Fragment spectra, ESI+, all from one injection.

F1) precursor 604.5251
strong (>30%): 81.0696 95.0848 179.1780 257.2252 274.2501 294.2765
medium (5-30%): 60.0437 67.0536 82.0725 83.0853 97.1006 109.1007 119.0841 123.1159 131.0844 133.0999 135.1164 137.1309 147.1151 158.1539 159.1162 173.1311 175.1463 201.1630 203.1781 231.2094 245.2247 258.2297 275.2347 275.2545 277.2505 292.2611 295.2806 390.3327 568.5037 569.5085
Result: A weak lead: Cer 38:4;O3, C38H69NO4, [M+H]+. It comes off at 11.7 min.
Peaks: m/z 60.0437 C2H6NO+ | m/z 67.0536 C5H7+ | m/z 81.0696 C6H9+ | m/z 83.0853 C6H11+ | m/z 95.0848 C7H11+ | m/z 97.1006 C7H13+ | m/z 109.1007 C8H13+ | m/z 119.0841 C9H11+ | m/z 123.1159 C9H15+ | m/z 131.0844 C10H11+ | m/z 133.0999 C10H13+ | m/z 135.1164 C10H15+ | m/z 137.1309 C10H17+ | m/z 147.1151 C11H15+ | m/z 158.1539 C9H20NO+ | m/z 159.1162 C12H15+ | m/z 173.1311 C13H17+ | m/z 175.1463 C13H19+ | m/z 179.1780 C13H23+ | m/z 201.1630 C15H21+ | m/z 203.1781 C15H23+ | m/z 231.2094 C17H27+ | m/z 245.2247 C18H29+ | m/z 257.2252 C19H29+ | m/z 274.2501 C19H32N+ | m/z 275.2347 C19H31O+ | m/z 277.2505 C19H33O+ | m/z 292.2611 C19H34NO+ | m/z 294.2765 C19H36NO+ | m/z 390.3327 C25H44NO2+ | m/z 568.5037 C38H66NO2+ loss of 2 H2O

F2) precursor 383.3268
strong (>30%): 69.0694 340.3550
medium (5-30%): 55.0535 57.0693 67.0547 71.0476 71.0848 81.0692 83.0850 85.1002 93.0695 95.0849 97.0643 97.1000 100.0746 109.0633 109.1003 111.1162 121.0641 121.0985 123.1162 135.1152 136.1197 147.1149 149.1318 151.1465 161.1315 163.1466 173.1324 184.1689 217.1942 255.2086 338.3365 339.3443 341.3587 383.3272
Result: Best ion formula, uncertain: C27H43O+. This spectrum alone may not be enough to confirm it. It comes off at 11.6 min.
Peaks: m/z 55.0535 C4H7+ | m/z 57.0693 C4H9+ | m/z 67.0547 C5H7+ | m/z 69.0694 C5H9+ | m/z 71.0848 C5H11+ | m/z 81.0692 C6H9+ | m/z 83.0850 C6H11+ | m/z 85.1002 C6H13+ | m/z 93.0695 C7H9+ | m/z 95.0849 C7H11+ | m/z 97.0643 C6H9O+ | m/z 97.1000 C7H13+ | m/z 109.0633 C7H9O+ | m/z 109.1003 C8H13+ | m/z 111.1162 C8H15+ | m/z 121.0641 C8H9O+ | m/z 123.1162 C9H15+ | m/z 135.1152 C10H15+ | m/z 149.1318 C11H17+ | m/z 151.1465 C11H19+ | m/z 161.1315 C12H17+ | m/z 163.1466 C12H19+ | m/z 173.1324 C13H17+ | m/z 217.1942 C16H25+ | m/z 255.2086 C19H27+ | m/z 383.3272 C27H43O+ precursor
Candidates for C27H42O [M+H]+, with the chance of each: 3,5-cholestadien-7-one, CC(C)CCCC(C)C1CCC2C3C(=O)C=C4C=CCCC4(C)C3CCC12C (9%) | Cholest-4,6-Dien-3-One, CC(C)CCCC(C)C1CCC2C3C=CC4=CC(=O)CCC4(C)C3CCC12C (4%) | other (87%)

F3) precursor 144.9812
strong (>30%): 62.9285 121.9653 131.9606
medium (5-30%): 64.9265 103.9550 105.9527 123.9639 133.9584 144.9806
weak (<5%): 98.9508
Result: Reads as inorganic or metal-containing ion. It comes off at 12.1 min.

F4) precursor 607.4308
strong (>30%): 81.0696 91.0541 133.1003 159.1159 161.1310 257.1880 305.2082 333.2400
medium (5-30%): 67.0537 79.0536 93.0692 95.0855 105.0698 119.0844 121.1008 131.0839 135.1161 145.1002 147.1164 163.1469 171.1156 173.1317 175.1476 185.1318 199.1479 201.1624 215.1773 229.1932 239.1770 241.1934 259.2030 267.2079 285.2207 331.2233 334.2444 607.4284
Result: Best ion formula, uncertain: C39H59O5+. It comes off at 10.9 min.
Peaks: m/z 67.0537 C5H7+ | m/z 79.0536 C6H7+ | m/z 81.0696 C6H9+ | m/z 91.0541 C7H7+ | m/z 93.0692 C7H9+ | m/z 95.0855 C7H11+ | m/z 105.0698 C8H9+ | m/z 119.0844 C9H11+ | m/z 121.1008 C9H13+ | m/z 131.0839 C10H11+ | m/z 133.1003 C10H13+ | m/z 135.1161 C10H15+ | m/z 145.1002 C11H13+ | m/z 147.1164 C11H15+ | m/z 159.1159 C12H15+ | m/z 161.1310 C12H17+ | m/z 163.1469 C12H19+ | m/z 171.1156 C13H15+ | m/z 173.1317 C13H17+ | m/z 175.1476 C13H19+ | m/z 185.1318 C14H17+ | m/z 199.1479 C15H19+ | m/z 201.1624 C15H21+ | m/z 215.1773 C16H23+ | m/z 229.1932 C17H25+ | m/z 239.1770 C18H23+ | m/z 241.1934 C18H25+ | m/z 257.1880 C18H25O+ | m/z 259.2030 C18H27O+ | m/z 267.2079 C20H27+ | m/z 285.2207 C20H29O+ | m/z 305.2082 C19H29O3+ | m/z 331.2233 C21H31O3+ | m/z 333.2400 C21H33O3+ | m/z 607.4284 C39H59O5+ precursor

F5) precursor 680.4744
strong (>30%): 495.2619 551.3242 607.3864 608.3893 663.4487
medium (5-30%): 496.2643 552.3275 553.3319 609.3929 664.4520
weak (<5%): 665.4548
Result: [M+NH4]+ of C42H63O4P, probably Tris(2,4-di-tert-butylphenyl)phosphate, CC(C)(C)c1ccc(OP(=O)(Oc2ccc(C(C)(C)C)cc2C(C)(C)C)Oc2ccc(C(C)(C)C)cc2C(C)(C)C)c(C(C)(C)C)c1. It comes off at 12.2 min.
Peaks: m/z 495.2619 C30H40O4P+ | m/z 551.3242 C34H48O4P+ | m/z 607.3864 C38H56O4P+ loss of C4H11N | m/z 663.4487 C42H64O4P+ loss of NH3
Candidates for C42H63O4P [M+NH4]+, with the chance of each: Tris(2,4-di-tert-butylphenyl)phosphate, CC(C)(C)c1ccc(OP(=O)(Oc2ccc(C(C)(C)C)cc2C(C)(C)C)Oc2ccc(C(C)(C)C)cc2C(C)(C)C)c(C(C)(C)C)c1 (80%) | other (20%)

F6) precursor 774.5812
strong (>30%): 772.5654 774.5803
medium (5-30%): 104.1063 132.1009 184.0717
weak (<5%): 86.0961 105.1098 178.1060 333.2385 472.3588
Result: The ion is C46H80NO8+. It comes off at 10.6 min.
Peaks: m/z 104.1063 C5H14NO+ | m/z 132.1009 C6H14NO2+ | m/z 178.1060 C7H16NO4+ | m/z 184.0717 C9H12O4+• | m/z 472.3588 C26H50NO6+ | m/z 774.5803 C46H80NO8+ precursor

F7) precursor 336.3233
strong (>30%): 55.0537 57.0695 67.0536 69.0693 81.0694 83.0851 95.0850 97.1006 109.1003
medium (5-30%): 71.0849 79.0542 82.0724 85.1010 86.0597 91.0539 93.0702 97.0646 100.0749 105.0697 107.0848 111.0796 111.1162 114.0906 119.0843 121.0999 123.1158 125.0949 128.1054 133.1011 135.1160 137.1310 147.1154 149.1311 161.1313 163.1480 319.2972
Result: A weak lead: FA 22:2 amide, C22H41NO, [M+H]+. It comes off at 10.8 min.
Peaks: m/z 55.0537 C4H7+ | m/z 57.0695 C4H9+ | m/z 67.0536 C5H7+ | m/z 69.0693 C5H9+ | m/z 71.0849 C5H11+ | m/z 79.0542 C6H7+ | m/z 81.0694 C6H9+ | m/z 83.0851 C6H11+ | m/z 85.1010 C6H13+ | m/z 86.0597 C4H8NO+ | m/z 91.0539 C7H7+ | m/z 93.0702 C7H9+ | m/z 95.0850 C7H11+ | m/z 97.0646 C6H9O+ | m/z 97.1006 C7H13+ | m/z 100.0749 C5H10NO+ | m/z 105.0697 C8H9+ | m/z 107.0848 C8H11+ | m/z 109.1003 C8H13+ | m/z 111.0796 C7H11O+ | m/z 111.1162 C8H15+ | m/z 114.0906 C6H12NO+ | m/z 119.0843 C9H11+ | m/z 121.0999 C9H13+ | m/z 123.1158 C9H15+ | m/z 125.0949 C8H13O+ | m/z 128.1054 C7H14NO+ | m/z 133.1011 C10H13+ | m/z 135.1160 C10H15+ | m/z 137.1310 C10H17+ | m/z 147.1154 C11H15+ | m/z 149.1311 C11H17+ | m/z 161.1313 C12H17+ | m/z 163.1480 C12H19+ | m/z 319.2972 C22H39O+ loss of NH3

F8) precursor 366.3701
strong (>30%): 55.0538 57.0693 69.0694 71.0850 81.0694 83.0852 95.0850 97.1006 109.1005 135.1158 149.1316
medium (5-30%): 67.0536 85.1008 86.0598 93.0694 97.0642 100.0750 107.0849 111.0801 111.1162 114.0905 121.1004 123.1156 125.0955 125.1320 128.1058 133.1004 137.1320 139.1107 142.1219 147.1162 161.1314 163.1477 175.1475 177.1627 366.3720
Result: Likely formula C24H47NO ([M+H]+, ion C24H48NO+). A better scan would help confirm this. It comes off at 11.4 min.
Peaks: m/z 55.0538 C4H7+ | m/z 57.0693 C4H9+ | m/z 67.0536 C5H7+ | m/z 69.0694 C5H9+ | m/z 71.0850 C5H11+ | m/z 81.0694 C6H9+ | m/z 83.0852 C6H11+ | m/z 85.1008 C6H13+ | m/z 86.0598 C4H8NO+ | m/z 93.0694 C7H9+ | m/z 95.0850 C7H11+ | m/z 97.0642 C6H9O+ | m/z 97.1006 C7H13+ | m/z 100.0750 C5H10NO+ | m/z 107.0849 C8H11+ | m/z 109.1005 C8H13+ | m/z 111.0801 C7H11O+ | m/z 111.1162 C8H15+ | m/z 114.0905 C6H12NO+ | m/z 121.1004 C9H13+ | m/z 123.1156 C9H15+ | m/z 125.0955 C8H13O+ | m/z 125.1320 C9H17+ | m/z 128.1058 C7H14NO+ | m/z 133.1004 C10H13+ | m/z 135.1158 C10H15+ | m/z 137.1320 C10H17+ | m/z 139.1107 C9H15O+ | m/z 142.1219 C8H16NO+ | m/z 147.1162 C11H15+ | m/z 149.1316 C11H17+ | m/z 161.1314 C12H17+ | m/z 163.1477 C12H19+ | m/z 175.1475 C13H19+ | m/z 177.1627 C13H21+ | m/z 366.3720 C24H48NO+ precursor

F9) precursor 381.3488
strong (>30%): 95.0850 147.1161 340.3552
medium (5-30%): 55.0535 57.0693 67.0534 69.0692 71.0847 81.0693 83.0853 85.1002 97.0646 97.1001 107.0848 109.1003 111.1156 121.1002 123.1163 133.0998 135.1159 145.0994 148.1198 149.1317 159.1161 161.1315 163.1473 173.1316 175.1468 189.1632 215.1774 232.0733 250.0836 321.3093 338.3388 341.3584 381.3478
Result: Low-mass fragments fit 173.1316 C13H17+, 163.1473 C12H19+, 161.1315 C12H17+, 159.1161 C12H15+, 149.1317 C11H17+, 147.1161 C11H15+, 145.0994 C11H13+, 135.1159 C10H15+, 133.0998 C10H13+, 123.1163 C9H15+, 121.1002 C9H13+, 111.1156 C8H15+, 109.1003 C8H13+, 107.0848 C8H11+, 97.1001 C7H13+, 97.0646 C6H9O+, 95.0850 C7H11+, 85.1002 C6H13+, 83.0853 C6H11+, 81.0693 C6H9+, 71.0847 C5H11+, 69.0692 C5H9+, 67.0534 C5H7+, 57.0693 C4H9+, 55.0535 C4H7+. No formula scored well. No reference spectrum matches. It comes off at 11.5 min.

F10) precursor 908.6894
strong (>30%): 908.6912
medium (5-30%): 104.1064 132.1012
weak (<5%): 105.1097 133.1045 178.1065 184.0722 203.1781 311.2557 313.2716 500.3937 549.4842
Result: Best ion formula, uncertain: C56H94NO8+. It comes off at 11.4 min.
Peaks: m/z 104.1064 C5H14NO+ | m/z 132.1012 C6H14NO2+ | m/z 178.1065 C7H16NO4+ | m/z 311.2557 C19H35O3+ | m/z 313.2716 C19H37O3+ | m/z 908.6912 C56H94NO8+ precursor

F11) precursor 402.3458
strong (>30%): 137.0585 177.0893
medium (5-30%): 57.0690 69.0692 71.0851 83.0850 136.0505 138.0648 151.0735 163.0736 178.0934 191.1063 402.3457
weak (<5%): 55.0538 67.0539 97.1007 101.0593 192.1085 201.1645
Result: Low-mass fragments fit 83.0850 C6H11+, 71.0851 C5H11+, 69.0692 C5H9+, 57.0690 C4H9+. No formula scored well. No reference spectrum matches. It comes off at 11.6 min.

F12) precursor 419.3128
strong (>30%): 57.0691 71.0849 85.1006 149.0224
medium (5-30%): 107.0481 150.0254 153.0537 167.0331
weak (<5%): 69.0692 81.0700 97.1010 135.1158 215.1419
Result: [M+H]+ of C26H42O4; a weak lead is Diisononyl phthalate, CC(C)CCCCCCOC(=O)c1ccccc1C(=O)OCCCCCCC(C)C or something close to it. It comes off at 11.5 min.
Peaks: m/z 57.0691 C4H9+ | m/z 71.0849 C5H11+ | m/z 85.1006 C6H13+ | m/z 107.0481 C7H7O+ | m/z 135.1158 C10H15+ | m/z 149.0224 C8H5O3+ | m/z 153.0537 C8H9O3+ | m/z 167.0331 C8H7O4+
Candidates for C26H42O4 [M+H]+, with the chance of each: Diisononyl phthalate, CC(C)CCCCCCOC(=O)c1ccccc1C(=O)OCCCCCCC(C)C (59%) | Bis(3,5,5-trimethylhexyl) phthalate, CC(CCOC(=O)c1ccccc1C(=O)OCCC(C)CC(C)(C)C)CC(C)(C)C (4%) | other (37%)

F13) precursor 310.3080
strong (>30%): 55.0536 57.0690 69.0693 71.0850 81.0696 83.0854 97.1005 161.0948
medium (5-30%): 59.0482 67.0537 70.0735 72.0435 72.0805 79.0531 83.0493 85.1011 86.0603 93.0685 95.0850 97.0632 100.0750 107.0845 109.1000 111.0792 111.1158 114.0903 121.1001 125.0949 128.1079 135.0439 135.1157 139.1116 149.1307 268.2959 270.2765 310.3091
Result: Likely formula C20H39NO ([M+H]+, ion C20H40NO+). It comes off at 10.7 min.
Peaks: m/z 55.0536 C4H7+ | m/z 57.0690 C4H9+ | m/z 59.0482 C3H7O+ | m/z 67.0537 C5H7+ | m/z 69.0693 C5H9+ | m/z 71.0850 C5H11+ | m/z 72.0435 C3H6NO+ | m/z 72.0805 C4H10N+ | m/z 79.0531 C6H7+ | m/z 81.0696 C6H9+ | m/z 83.0493 C5H7O+ | m/z 83.0854 C6H11+ | m/z 85.1011 C6H13+ | m/z 86.0603 C4H8NO+ | m/z 93.0685 C7H9+ | m/z 95.0850 C7H11+ | m/z 97.1005 C7H13+ | m/z 100.0750 C5H10NO+ | m/z 107.0845 C8H11+ | m/z 109.1000 C8H13+ | m/z 111.0792 C7H11O+ | m/z 111.1158 C8H15+ | m/z 114.0903 C6H12NO+ | m/z 121.1001 C9H13+ | m/z 125.0949 C8H13O+ | m/z 135.1157 C10H15+ | m/z 139.1116 C9H15O+ | m/z 149.1307 C11H17+ | m/z 270.2765 C17H36NO+ loss of C3H4 | m/z 310.3091 C20H40NO+ precursor

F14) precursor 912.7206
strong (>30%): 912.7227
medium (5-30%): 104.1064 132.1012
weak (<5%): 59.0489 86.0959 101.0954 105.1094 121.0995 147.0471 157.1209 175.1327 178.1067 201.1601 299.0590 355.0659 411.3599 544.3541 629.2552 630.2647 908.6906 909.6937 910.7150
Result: Low-mass fragments fit 132.1012 C6H14NO2+, 104.1064 C5H14NO+, 86.0959 C5H12N+, 59.0489 C3H7O+. Often a marker: 104.1064 (choline); isomers are possible. No formula scored well. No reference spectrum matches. It comes off at 11.8 min.

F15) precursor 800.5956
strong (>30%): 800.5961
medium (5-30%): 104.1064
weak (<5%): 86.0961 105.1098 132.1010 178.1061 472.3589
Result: Best ion formula, uncertain: C48H82NO8+. It comes off at 10.7 min.
Peaks: m/z 86.0961 C5H12N+ | m/z 104.1064 C5H14NO+ | m/z 132.1010 C6H14NO2+ | m/z 178.1061 C7H16NO4+ | m/z 800.5961 C48H82NO8+ precursor

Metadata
Organisms in the study include: Taonia atomaria, Dictyota dichotoma, Dictyota spiralis, Padina pavonica
MS platform: HR-LCMS q-Tof
Study design: Surface extracts (5 s methanol) and total extracts (24 h methanol) of four brown algae species were profiled by LC-MS. The design allows comparison of surface versus whole-tissue metabolomes across species.
Material: brown alga thallus
Study: 4 seaweed surface and total metabolome Villefranche CMAPO project
Repository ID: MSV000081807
